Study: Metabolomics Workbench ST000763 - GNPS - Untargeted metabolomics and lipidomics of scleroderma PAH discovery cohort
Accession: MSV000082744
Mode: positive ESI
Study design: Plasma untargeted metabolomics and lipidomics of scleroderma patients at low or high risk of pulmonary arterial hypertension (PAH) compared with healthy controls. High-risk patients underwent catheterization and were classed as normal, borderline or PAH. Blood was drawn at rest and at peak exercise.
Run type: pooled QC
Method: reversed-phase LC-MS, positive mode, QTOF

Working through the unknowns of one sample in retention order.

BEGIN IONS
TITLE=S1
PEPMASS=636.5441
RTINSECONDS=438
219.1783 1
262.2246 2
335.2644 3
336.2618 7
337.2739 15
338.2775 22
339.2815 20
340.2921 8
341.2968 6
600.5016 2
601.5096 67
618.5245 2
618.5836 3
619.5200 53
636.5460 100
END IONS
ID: Neutral losses: NH3 to 619.5200, H2O + NH3 to 601.5096.

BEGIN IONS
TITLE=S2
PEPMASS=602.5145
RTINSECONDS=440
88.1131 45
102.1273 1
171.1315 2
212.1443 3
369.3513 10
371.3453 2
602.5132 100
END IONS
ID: Ranked ion formulas (unconfirmed): C38H68NO4+, score 0.82. Assuming C38H68NO4+: fragment formulas: 369.3513 C27H45+, 212.1443 C15H18N+.

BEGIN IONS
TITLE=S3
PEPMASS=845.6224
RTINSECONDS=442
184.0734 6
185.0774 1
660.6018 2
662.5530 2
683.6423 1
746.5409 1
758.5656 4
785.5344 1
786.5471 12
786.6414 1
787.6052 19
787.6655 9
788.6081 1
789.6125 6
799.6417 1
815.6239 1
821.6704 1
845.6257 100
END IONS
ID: A weak lead: PC O-40:5, C48H88NO7P, [M+Na]+. The selected precursor is its M+1 isotope peak. Estimated probability 0.58.

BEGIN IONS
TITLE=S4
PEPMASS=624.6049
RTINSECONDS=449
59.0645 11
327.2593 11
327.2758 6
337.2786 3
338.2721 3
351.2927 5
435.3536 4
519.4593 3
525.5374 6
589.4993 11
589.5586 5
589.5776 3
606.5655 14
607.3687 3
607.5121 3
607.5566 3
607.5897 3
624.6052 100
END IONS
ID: Not annotated.

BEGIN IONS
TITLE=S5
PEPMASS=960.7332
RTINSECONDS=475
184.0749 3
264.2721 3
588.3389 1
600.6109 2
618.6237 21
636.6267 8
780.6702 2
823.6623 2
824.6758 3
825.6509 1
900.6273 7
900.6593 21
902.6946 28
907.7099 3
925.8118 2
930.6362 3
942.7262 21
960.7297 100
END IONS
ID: Neutral losses: H2O to 942.7262, C12H20O10 to 636.6267. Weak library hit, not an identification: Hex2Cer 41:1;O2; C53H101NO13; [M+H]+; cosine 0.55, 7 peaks.

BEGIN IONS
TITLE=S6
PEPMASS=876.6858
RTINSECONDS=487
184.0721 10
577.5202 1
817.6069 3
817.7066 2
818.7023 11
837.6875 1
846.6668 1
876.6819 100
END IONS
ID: Ion formula probably C52H95NO7P+. This ion alone may not settle the call.

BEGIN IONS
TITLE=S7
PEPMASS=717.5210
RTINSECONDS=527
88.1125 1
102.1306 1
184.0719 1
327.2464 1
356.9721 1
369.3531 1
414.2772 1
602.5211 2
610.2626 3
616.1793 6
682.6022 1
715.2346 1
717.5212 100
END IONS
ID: Ion formula probably C45H74KO4+. This ion alone may not settle the call.

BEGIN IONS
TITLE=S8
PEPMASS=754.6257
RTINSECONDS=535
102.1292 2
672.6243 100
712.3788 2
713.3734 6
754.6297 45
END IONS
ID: Ranked ion formulas (unconfirmed): C48H85NO3P+, score 0.10.
